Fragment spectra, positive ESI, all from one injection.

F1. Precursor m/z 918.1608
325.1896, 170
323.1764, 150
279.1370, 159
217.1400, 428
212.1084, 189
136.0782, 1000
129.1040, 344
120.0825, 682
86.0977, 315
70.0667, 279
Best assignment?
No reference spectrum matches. No formula scored well. Low-mass fragments fit 120.0825 C8H10N+, 86.0977 C5H12N+. RT 4.6 min.

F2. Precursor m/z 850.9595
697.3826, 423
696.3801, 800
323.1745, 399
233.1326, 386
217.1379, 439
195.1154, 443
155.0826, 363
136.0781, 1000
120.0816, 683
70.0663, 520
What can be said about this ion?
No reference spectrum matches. No formula scored well. Low-mass fragments fit 120.0816 C8H10N+, 70.0663 C4H8N+. RT 4.6 min.

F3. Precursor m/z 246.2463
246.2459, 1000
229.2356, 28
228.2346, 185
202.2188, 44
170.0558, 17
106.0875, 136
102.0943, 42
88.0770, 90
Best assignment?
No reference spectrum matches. No formula scored well. Neutral losses: H2O to 228.2346. RT 4.7 min.

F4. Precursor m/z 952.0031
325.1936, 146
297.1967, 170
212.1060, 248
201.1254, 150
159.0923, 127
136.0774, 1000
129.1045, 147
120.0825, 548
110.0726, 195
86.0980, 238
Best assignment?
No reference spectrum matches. No formula scored well. Low-mass fragments fit 159.0923 C10H11N2+, 136.0774 C8H10NO+. RT 4.7 min.

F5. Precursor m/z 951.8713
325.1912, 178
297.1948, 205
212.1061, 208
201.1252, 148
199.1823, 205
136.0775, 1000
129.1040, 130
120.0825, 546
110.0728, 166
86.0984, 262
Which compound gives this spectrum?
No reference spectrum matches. No formula scored well. RT 4.7 min.

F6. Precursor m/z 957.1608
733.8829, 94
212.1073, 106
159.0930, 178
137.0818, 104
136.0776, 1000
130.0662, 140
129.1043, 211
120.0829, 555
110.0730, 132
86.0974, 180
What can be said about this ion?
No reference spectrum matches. No formula scored well. Low-mass fragments fit 130.0662 C9H8N+, 86.0974 C5H12N+. RT 4.9 min.

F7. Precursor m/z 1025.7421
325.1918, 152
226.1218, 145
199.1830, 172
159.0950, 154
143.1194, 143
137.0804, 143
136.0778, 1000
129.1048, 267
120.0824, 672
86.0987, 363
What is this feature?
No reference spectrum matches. No formula scored well. Low-mass fragments fit 143.1194 C7H15N2O+, 120.0824 C8H10N+. RT 5.2 min.

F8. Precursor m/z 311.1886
237.1144, 181 C13H17O4+ (loss of C4H10O)
210.1253, 124
209.1192, 1000 C12H17O3+
191.1098, 116
181.1256, 52
153.0572, 463
139.0426, 58
125.0616, 99
111.0420, 147
What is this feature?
C17H27O5+; most likely C17H26O5 as [M+H]+. No structure assigned. A better scan would help confirm this. RT 5.5 min.

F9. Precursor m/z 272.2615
272.2598, 1000 C16H34NO2+ precursor
256.2686, 79
149.0137, 54
131.0034, 87
106.0876, 86 C4H12NO2+
104.0720, 512 C4H10NO2+
Identity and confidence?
Tentative composition C16H34NO2+. A better scan would help confirm this. RT 5.6 min.
Chance of each structure for C16H33NO2 [M+H]+: 2-(Dodecyldimethylammonio)acetate, CCCCCCCCCCCC[N+](C)(C)CC(=O)[O-]: 0.17; not listed: 0.83

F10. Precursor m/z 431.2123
135.0826, 78
134.0694, 117
133.0664, 1000 C9H9O+
129.0570, 65
119.0856, 100 C9H11+
105.0709, 88 C8H9+
Identity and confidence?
C24H31O7+; most likely C24H30O7 as [M+H]+. No structure assigned. RT 5.8 min.

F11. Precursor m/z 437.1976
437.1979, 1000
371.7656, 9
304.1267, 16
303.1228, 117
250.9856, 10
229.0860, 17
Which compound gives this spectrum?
Tentative composition C24H30NaO6+. A better scan would help confirm this. RT 5.9 min.
Chance of each structure for C24H30O6 [M+Na]+: Dimethyldibenzylidene sorbitol, Cc1ccc(C2OC3COC(c4ccc(C)c(C)c4)OC3C(C(O)CO)O2)cc1C: 0.17; CCc1ccc(C2OC3COC(c4ccc(CC)cc4)OC3C(C(O)CO)O2)cc1: 0.08; not listed: 0.75

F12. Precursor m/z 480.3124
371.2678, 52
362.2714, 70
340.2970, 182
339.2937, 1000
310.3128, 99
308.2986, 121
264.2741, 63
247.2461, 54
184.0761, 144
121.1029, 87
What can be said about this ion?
The ion is C23H47NO7P+. A better scan would help confirm this. Much of the strong signal is not assigned to this ion. RT 6.6 min.

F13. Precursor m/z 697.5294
638.4553, 51 C36H65NO6P+ (loss of C3H9N)
559.5119, 70
514.4628, 62 C34H60NO2+
364.2643, 165
338.2798, 146
337.2770, 1000
279.2710, 88 C19H35O+
266.2865, 68 C18H36N+
263.2387, 39
184.0753, 542
Annotation?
A weak lead: SM 34:4;O2, C39H73N2O6P, [M+H]+. RT 7.5 min.

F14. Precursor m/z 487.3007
431.2435, 91
376.1776, 263
375.1756, 1000 C21H28O4P+
337.1241, 61
320.1209, 163 C17H21O4P+•
319.1126, 648 C17H20O4P+
264.0524, 74
263.0510, 536
Identity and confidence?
Tentatively CC(C)(C)c1cc2c(c(C(C)(C)C)c1)OP(=O)(O)Oc1c(cc(C(C)(C)C)cc1C(C)(C)C)C2 (C29H43O4P, [M+H]+). Class: Organic phosphoric acids and derivatives. RT 7.7 min.
Chance of each structure for C29H43O4P [M+H]+: CC(C)(C)c1cc2c(c(C(C)(C)C)c1)OP(=O)(O)Oc1c(cc(C(C)(C)C)cc1C(C)(C)C)C2: 0.58; not listed: 0.42

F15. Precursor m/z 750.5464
748.5262, 85
705.4861, 58 C41H70O7P+ (loss of C2H7N)
611.5430, 128 C41H71O3+
564.5109, 134 C32H71NO4P+
563.5062, 262 C36H67O4+
392.2934, 54 C20H43NO4P+
387.2915, 97 C25H39O3+
359.2624, 143
185.0792, 82
184.0753, 1000
Which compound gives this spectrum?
C43H77NO7P+; most likely C43H76NO7P as [M+H]+. No structure assigned. A better scan would help confirm this. RT 7.8 min.

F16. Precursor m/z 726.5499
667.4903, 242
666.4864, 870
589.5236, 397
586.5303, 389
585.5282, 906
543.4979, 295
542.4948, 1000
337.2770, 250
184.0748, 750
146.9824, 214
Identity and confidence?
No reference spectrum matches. No formula scored well. Neutral losses: C2H8NO4P to 585.5282. RT 7.8 min.

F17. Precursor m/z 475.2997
364.1763, 189
363.1742, 718 C20H28O4P+
308.1140, 141
307.1117, 1000 C16H20O4P+
252.0512, 99
251.0491, 692
147.1207, 48
What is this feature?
C28H44O4P+; most likely C28H43O4P as [M+H]+. No structure assigned. Class: Organic phosphoric acids and derivatives. RT 7.9 min.
Chance of each structure for C28H43O4P [M+H]+: bis(2,4-ditert-butylphenyl) hydrogen phosphate, CC(C)(C)c1ccc(OP(=O)(O)Oc2ccc(C(C)(C)C)cc2C(C)(C)C)c(C(C)(C)C)c1: 0.30; bis(2,6-ditert-butylphenyl) hydrogen phosphate, CC(C)(C)c1cccc(C(C)(C)C)c1OP(=O)(O)Oc1c(C(C)(C)C)cccc1C(C)(C)C: 0.07; CC(C)(C)CC(C)(C)c1ccc(OP(=O)(O)Oc2ccc(C(C)(C)CC(C)(C)C)cc2)cc1: 0.04; bis(3,5-ditert-butylphenyl) hydrogen phosphate, CC(C)(C)c1cc(OP(=O)(O)Oc2cc(C(C)(C)C)cc(C(C)(C)C)c2)cc(C(C)(C)C)c1: 0.03; not listed: 0.56

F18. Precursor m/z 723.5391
666.4876, 204 C36H70NNaO6P+ (loss of C3H7N)
586.5260, 168 C38H68NO3+
585.5248, 286
542.4940, 259
540.4790, 183
390.2799, 178
339.2913, 184
338.2806, 173
337.2763, 1000
184.0751, 234
Identity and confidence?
C39H77N2NaO6P+; most likely C39H77N2O6P as [M+Na]+. No structure assigned. A better scan would help confirm this. RT 8.0 min.

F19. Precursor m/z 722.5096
666.4873, 91
585.5286, 168
542.4965, 120
537.4890, 75
535.4736, 83
390.2804, 188
339.2917, 200 C21H39O3+
338.2805, 144
337.2760, 1000 C21H37O3+
184.0752, 260
Identity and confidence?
C39H74NNaO7P+; most likely C39H74NO7P as [M+Na]+. No structure assigned. Class: Glycerophospholipids. RT 8.2 min.

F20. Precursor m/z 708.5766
568.5603, 71
567.5571, 310
566.5540, 1000 C36H72NO3+
565.5422, 262
564.5383, 538 C36H70NO3+
548.5443, 45 C36H70NO2+
340.3232, 108 C21H42NO2+
322.3125, 40 C21H40NO+
185.0786, 47
184.0750, 197 C9H12O4+•
Best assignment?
Tentative composition C42H78NO7+. RT 8.3 min.

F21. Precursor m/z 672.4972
536.5139, 97
536.4781, 104
535.5038, 531
535.4781, 669 C34H63O4+
362.2441, 126 C22H34O4+•
312.2632, 143
311.2606, 811 C19H35O3+
264.2703, 232 C18H34N+
184.0749, 1000 C5H15NO4P+
138.0557, 109 C7H8NO2+
Annotation?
Tentative composition C37H71NO7P+. Class: Glycerophospholipids. RT 8.3 min.

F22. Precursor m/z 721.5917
537.4888, 33
535.4777, 104
339.2923, 41
337.2766, 179
185.0776, 66
184.0750, 1000 C5H15NO4P+
What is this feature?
C39H82N2O7P+; most likely C39H81N2O7P as [M+H]+. No structure assigned. RT 8.4 min.

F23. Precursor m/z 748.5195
746.5668, 32
611.5438, 48
605.5529, 49
564.5132, 93
563.5073, 285 C36H67O4+
562.4950, 51
561.4918, 116 C36H65O4+
361.2760, 51 C23H37O3+
185.0779, 91
184.0749, 1000 C5H15NO4P+
Which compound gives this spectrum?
C39H75NO10P+; most likely C39H74NO10P as [M+H]+. No structure assigned. Class: Glycerophospholipids. A better scan would help confirm this. RT 8.5 min.

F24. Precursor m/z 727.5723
727.5753, 601 C39H81N2NaO6P+ precursor
669.5068, 409
668.5025, 1000 C36H72NNaO6P+ (loss of C3H9N)
589.5227, 222
545.5119, 310
544.5093, 742
339.2916, 259
337.2755, 261
184.0749, 899
146.9829, 384 C2H5NaO4P+
What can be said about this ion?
C39H81N2NaO6P+; most likely C39H81N2O6P as [M+Na]+. No structure assigned. RT 8.6 min.

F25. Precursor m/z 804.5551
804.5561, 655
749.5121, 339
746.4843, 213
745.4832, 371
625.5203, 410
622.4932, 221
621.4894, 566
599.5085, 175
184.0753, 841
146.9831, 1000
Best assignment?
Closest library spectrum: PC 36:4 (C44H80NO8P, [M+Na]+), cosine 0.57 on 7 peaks; too weak to name it. No formula scored well. Neutral losses: C3H9N to 745.4832. RT 8.8 min.

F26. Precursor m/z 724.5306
669.5070, 338
668.5029, 1000 C38H71NO6P+ (loss of C3H4O)
587.5434, 487 C39H71O3+
583.5121, 305 C39H67O3+
580.5692, 456
544.5089, 812 C36H66NO2+
363.2921, 888 C23H39O3+
337.2751, 823 C21H37O3+
184.0748, 893 C5H15NO4P+
146.9833, 568
Identity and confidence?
Tentative composition C41H75NO7P+. Class: Glycerophospholipids. RT 9.1 min.

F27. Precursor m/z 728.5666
669.5071, 95
668.5013, 328 C38H71NO6P+ (loss of C3H8O)
588.5453, 142
587.5427, 303 C39H71O3+
544.5106, 233 C36H66NO2+
363.2909, 166 C23H39O3+
339.2927, 188 C21H39O3+
337.2762, 255 C21H37O3+
184.0745, 1000 C5H15NO4P+
146.9832, 122
Annotation?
Tentative composition C41H79NO7P+. Class: Glycerophospholipids. A better scan would help confirm this. RT 9.1 min.

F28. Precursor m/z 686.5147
550.4960, 218
549.4904, 1000 C35H65O4+
337.2738, 52 C21H37O3+
326.2800, 61
325.2760, 282 C20H37O3+
311.2610, 143 C19H35O3+
280.2665, 54 C18H34NO+
239.2398, 54
184.0753, 135
95.0873, 41
What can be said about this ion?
A weak lead: PE 33:1, C38H74NO8P, [M+H-H2O]+. RT 9.3 min.

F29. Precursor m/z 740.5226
740.5248, 149 C39H76NNaO8P+ precursor
697.4806, 80 C37H71NaO8P+ (loss of C2H5N)
603.5386, 81
600.5101, 69
599.5052, 131 C37H68NaO4+
578.5253, 64
577.5233, 133
184.0750, 1000
164.0097, 297 C2H8NNaO4P+
120.9670, 125
What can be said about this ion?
Tentative composition C39H76NNaO8P+. Class: Glycerophospholipids. RT 9.3 min.

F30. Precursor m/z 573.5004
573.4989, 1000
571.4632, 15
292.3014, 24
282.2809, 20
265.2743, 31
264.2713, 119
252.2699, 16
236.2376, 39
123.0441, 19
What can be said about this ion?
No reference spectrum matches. Formula candidates: C36H65N2O3+, score 0.65. The first would be C36H64N2O3 as [M+H]+. Under C36H65N2O3+: main product ions: 292.3014 C20H38N+, 282.2809 C18H36NO+, 264.2713 C18H34N+, 252.2699 C17H34N+, 236.2376 C16H30N+, 123.0441 C7H7O2+. RT 9.5 min.

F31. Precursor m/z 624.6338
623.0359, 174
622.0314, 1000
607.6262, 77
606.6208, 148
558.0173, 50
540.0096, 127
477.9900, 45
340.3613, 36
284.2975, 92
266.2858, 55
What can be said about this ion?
Tentative composition C40H82NO3+. Much of the strong signal is not assigned to this ion. RT 9.5 min.

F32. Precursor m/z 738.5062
738.5057, 212 C39H74NNaO8P+ precursor
695.4641, 128 C37H69NaO8P+ (loss of C2H5N)
603.5367, 548 C37H72NaO4+
599.5051, 190 C37H68NaO4+
597.4875, 246 C37H66NaO4+
575.5052, 150
550.4925, 115
184.0748, 1000
164.0096, 625 C2H8NNaO4P+
120.9669, 197
What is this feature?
Tentative composition C39H74NNaO8P+. Class: Glycerophospholipids. RT 9.5 min.

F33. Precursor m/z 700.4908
700.4913, 111 C36H72NNaO8P+ precursor
657.4498, 57 C34H67NaO8P+ (loss of C2H5N)
563.5377, 37
559.4723, 88 C34H64NaO4+
538.4939, 44
537.4930, 124 C34H65O4+
185.0772, 39
184.0746, 1000
164.0099, 215 C2H8NNaO4P+
120.9671, 80
What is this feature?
Tentative composition C36H72NNaO8P+. Class: Glycerophospholipids. RT 9.6 min.

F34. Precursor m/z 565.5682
565.5674, 86 C36H73N2O2+ precursor
328.3409, 52
327.3382, 235 C20H43N2O+
311.3155, 229
310.3125, 1000 C20H40NO+
309.3287, 160 C20H41N2+
299.3060, 218 C18H39N2O+
283.2842, 238
282.2812, 1000 C18H36NO+
281.2964, 168 C18H37N2+
What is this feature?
[M+H]+ of C36H72N2O2; probably N-[2-(hexadecanoylamino)ethyl]octadecanamide, CCCCCCCCCCCCCCCCCC(=O)NCCNC(=O)CCCCCCCCCCCCCCC or a near isomer. Class: Fatty Acyls. RT 9.8 min.
Chance of each structure for C36H72N2O2 [M+H]+: N-[2-(hexadecanoylamino)ethyl]octadecanamide, CCCCCCCCCCCCCCCCCC(=O)NCCNC(=O)CCCCCCCCCCCCCCC: 0.73; not listed: 0.27

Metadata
Sample origin: Homo sapiens
Acquired on: maXis
Treatment: before tooth brushing
Extract: methanol
Time: time point 8
Material: saliva
Project: SEED - Saliva Metabolomics
